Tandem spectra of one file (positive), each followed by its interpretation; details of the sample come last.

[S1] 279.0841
56.9891:1 68.0498:1 80.9480:1 90.9768:1 92.0495:2 97.0649:1 99.9891:1 105.0338:1 108.0444:3 120.0806:1 124.0872:7 149.0233:4[C8H5O3+] 156.0115:3 204.0444:9 217.0836:2 261.0449:3 261.0736:60[C12H14NaO5+ (loss of H2O)] 262.0767:9 268.0303:1 270.7163:2 279.0836:100[C12H16NaO6+ (precursor)]
Identity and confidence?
Best ion formula, uncertain: C12H16NaO6+. RT 172 s.

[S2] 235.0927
56.0500:26[C3H6N+] 58.0656:2 74.0603:2 86.0601:2 86.0965:5[C5H12N+] 88.0394:3 102.0551:100[C4H8NO2+ from *CCNCC(=O)O] 103.0584:5 114.0551:3 126.1281:3 132.0658:31[C5H10NO3+] 133.0691:2 143.0819:3 160.0605:39[C6H10NO4+ from *CCN(CC(=O)O)CC(=O)O] 161.0638:2 171.0767:3 179.0705:2 189.0874:21[C7H13N2O4+ (loss of CH2O2)] 190.0909:2 213.9233:3 217.0820:16[C8H13N2O5+ (loss of H2O)] 235.0925:29[C8H15N2O6+ (precursor)]
Identity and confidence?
Likely Ethylenediaminetriacetic acid, O=C(O)CNCCN(CC(=O)O)CC(=O)O (C8H14N2O6, [M+H]+). Class: Carboxylic acids and derivatives. RT 181 s.
Structure candidates for C8H14N2O6 [M+H]+, most likely first: Ethylenediaminetriacetic acid, O=C(O)CNCCN(CC(=O)O)CC(=O)O (0.71) | something else (0.29)

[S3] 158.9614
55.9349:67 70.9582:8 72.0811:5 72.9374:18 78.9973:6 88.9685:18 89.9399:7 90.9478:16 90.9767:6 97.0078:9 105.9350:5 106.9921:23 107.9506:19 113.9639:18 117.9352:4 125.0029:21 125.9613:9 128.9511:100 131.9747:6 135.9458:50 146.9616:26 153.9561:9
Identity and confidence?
Reads as inorganic or metal-containing ion. RT 179 s.

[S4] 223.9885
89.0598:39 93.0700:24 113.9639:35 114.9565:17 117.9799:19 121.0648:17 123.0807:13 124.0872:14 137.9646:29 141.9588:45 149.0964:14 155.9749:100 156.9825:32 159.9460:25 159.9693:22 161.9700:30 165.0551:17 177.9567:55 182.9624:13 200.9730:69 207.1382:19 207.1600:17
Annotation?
Reads as inorganic or metal-containing ion. RT 178 s.

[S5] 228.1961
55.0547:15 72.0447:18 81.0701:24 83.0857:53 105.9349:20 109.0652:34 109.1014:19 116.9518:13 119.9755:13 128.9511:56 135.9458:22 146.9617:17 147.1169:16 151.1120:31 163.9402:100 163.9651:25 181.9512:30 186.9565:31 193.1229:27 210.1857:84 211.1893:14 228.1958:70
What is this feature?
Best ion formula, uncertain: C13H26NO2+. This ion alone may not settle the call. RT 183 s.

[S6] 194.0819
58.0656:12[C3H8N+] 83.9300:15 94.0652:48[C6H8N+] 113.9406:9 113.9640:11 119.9509:8 125.9645:11 126.9722:9 130.0172:11 130.0654:20[C9H8N+ (loss of CH2O2 + H2O)] 131.9514:16 133.1015:9 135.0444:26[C8H7O2+ (loss of C2H5NO)] 137.0965:8 138.0665:11 148.0760:100[C9H10NO+ (loss of CH2O2)] 149.0599:9[C9H9O2+ (loss of CH3NO)] 149.0791:11 149.9617:18 170.9733:9 172.9781:20 176.0707:24[C10H10NO2+ (loss of H2O)]
Annotation?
Best ion formula, uncertain: C10H12NO3+. This scan alone may not settle the call. RT 177 s.

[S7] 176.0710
55.9350:2 56.0500:13[C3H6N+] 59.0496:1 88.9685:1 102.0551:48 106.9921:2 125.0028:2 128.9511:9 130.0655:100[C9H8N+ indolylmethyl (quinolinium)] 131.0689:10 131.0818:4 135.9458:4 146.9617:3 159.0766:2 176.0710:9[C10H10NO2+ (precursor)]
Which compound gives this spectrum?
Likely Indole-3-acetic acid, O=C(O)Cc1c[nH]c2ccccc12 (C10H9NO2, [M+H]+). RT 184 s.
Structure candidates for C10H9NO2 [M+H]+, most likely first: Indole-3-acetic acid, O=C(O)Cc1c[nH]c2ccccc12 (0.82) | something else (0.18)

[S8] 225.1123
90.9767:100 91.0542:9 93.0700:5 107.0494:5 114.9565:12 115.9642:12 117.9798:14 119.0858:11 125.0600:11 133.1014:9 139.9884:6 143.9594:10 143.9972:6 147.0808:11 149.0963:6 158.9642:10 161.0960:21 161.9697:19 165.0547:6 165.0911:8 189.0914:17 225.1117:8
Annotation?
Best ion formula, uncertain: C12H17O4+. Some main peaks are unassigned, so the spectrum may be mixed. RT 180 s.

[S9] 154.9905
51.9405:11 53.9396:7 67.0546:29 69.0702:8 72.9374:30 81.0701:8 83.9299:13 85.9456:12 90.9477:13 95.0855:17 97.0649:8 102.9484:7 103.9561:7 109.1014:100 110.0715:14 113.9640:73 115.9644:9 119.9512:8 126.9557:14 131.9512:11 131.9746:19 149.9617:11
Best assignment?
Reads as inorganic or metal-containing ion. RT 178 s.

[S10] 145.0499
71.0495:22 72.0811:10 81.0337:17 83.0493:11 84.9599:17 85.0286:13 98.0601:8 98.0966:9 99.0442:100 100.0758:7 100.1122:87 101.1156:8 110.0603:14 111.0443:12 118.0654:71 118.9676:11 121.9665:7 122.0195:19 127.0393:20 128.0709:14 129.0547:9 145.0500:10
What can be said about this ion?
Ion formula C6H9O4+; adduct and structure open. Some main peaks are unassigned, so the spectrum may be mixed. RT 176 s.

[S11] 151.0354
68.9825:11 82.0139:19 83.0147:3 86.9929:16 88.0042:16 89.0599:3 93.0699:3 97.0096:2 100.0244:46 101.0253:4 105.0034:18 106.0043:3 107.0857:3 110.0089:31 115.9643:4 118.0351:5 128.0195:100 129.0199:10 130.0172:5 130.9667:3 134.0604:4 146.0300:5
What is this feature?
Likely magnesium adduct ion: MgC5H7N2O2+. RT 182 s.

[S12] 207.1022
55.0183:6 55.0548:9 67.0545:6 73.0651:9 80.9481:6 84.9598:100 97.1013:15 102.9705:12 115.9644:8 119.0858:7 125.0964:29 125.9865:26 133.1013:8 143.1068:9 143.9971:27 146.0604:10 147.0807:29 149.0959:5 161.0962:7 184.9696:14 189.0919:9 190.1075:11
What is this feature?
Best ion formula, uncertain: C12H15O3+. The call may need more than this one scan. Some main peaks are unassigned, so the spectrum may be mixed. RT 180 s.

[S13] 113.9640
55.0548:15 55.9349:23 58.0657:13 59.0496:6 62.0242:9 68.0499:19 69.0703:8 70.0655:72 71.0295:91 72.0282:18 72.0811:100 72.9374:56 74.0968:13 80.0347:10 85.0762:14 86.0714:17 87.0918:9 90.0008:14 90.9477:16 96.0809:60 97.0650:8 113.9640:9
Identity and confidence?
Likely iron adduct ion: FeC2H4NO+. This scan alone may not settle the call. RT 176 s.

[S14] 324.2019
57.0342:4[C3H5O+] 59.0496:63[C3H7O+] 64.0156:4 67.9832:4 69.0340:5[C4H5O+] 97.9714:5 113.0599:100[C6H9O2+] 117.0915:13[C6H13O2+] 121.0370:5 153.0519:5 192.0153:13 201.1127:18 203.0447:5 264.1121:6 264.9891:10 265.8967:6 289.1650:6[C14H25O6+ (loss of H2O + NH3)] 294.7301:6 312.1984:6
What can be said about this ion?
Best ion formula, uncertain: C14H30NO7+. RT 182 s.

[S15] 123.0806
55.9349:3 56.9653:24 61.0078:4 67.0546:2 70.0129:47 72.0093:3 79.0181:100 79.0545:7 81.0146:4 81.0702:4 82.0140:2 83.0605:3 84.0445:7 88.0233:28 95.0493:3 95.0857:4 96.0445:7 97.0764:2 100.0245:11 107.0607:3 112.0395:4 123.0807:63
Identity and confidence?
Likely formula C8H10O ([M+H]+, ion C8H11O+). RT 171 s.

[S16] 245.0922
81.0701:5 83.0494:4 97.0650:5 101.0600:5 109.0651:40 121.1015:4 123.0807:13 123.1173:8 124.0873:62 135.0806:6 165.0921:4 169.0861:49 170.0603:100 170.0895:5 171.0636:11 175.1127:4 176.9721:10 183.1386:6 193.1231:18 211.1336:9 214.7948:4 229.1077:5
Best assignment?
Likely formula C13H12N2O3 ([M+H]+, ion C13H13N2O3+). RT 182 s.

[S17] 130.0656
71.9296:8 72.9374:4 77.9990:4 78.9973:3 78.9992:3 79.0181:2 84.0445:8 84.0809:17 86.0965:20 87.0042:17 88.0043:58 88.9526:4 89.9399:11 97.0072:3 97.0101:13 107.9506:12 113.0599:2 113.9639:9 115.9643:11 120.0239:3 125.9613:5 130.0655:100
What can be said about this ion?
Ion formula C9H8N+; adduct and structure open. May be an in-source fragment. Some main peaks are unassigned, so the spectrum may be mixed. RT 183 s.

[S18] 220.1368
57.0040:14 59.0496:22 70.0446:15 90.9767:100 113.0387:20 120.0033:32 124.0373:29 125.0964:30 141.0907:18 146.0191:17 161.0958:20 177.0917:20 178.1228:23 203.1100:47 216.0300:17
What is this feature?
Ion formula C10H22NO2S+; adduct and structure open. This scan alone may not settle the call. RT 182 s.

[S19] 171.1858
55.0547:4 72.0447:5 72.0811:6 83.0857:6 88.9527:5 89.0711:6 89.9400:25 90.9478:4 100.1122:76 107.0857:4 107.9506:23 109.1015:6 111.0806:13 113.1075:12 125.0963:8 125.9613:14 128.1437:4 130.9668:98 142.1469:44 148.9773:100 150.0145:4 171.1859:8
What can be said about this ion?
Ion formula C10H23N2+; adduct and structure open. This scan alone may not settle the call. Some main peaks are unassigned, so the spectrum may be mixed. RT 174 s.

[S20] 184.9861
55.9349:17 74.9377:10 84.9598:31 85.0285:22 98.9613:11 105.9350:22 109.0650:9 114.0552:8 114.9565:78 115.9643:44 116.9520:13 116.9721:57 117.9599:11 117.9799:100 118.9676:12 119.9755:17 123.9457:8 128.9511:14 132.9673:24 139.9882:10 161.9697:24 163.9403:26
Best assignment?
Reads as inorganic or metal-containing ion. RT 169 s.

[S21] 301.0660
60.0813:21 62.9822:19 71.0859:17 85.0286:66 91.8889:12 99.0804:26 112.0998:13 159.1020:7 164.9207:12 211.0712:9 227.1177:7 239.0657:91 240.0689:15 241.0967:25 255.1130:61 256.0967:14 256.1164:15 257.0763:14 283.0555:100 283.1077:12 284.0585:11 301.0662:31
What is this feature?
Precursor loses H2O to 283.0555, CO2 to 257.0763. Small ions: 99.0804 C6H11O+, 85.0286 C4H5O2+, 71.0859 C5H11+, 60.0813 C3H10N+. No confident formula. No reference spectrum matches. RT 172 s.

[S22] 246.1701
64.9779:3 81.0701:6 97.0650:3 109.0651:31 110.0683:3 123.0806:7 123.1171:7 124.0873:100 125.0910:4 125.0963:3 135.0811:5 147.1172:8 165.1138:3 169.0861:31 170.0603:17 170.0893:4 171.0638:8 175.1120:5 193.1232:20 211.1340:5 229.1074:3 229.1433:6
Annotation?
Likely formula C12H20O4 ([M+NH4]+, ion C12H24NO4+). RT 179 s.

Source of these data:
Source: Homo sapiens
Mass spectrometer: Q Exactive
Study design: Untargeted metabolomics of human blood plasma, serum and stool samples from a multi-site research program.
Dataset: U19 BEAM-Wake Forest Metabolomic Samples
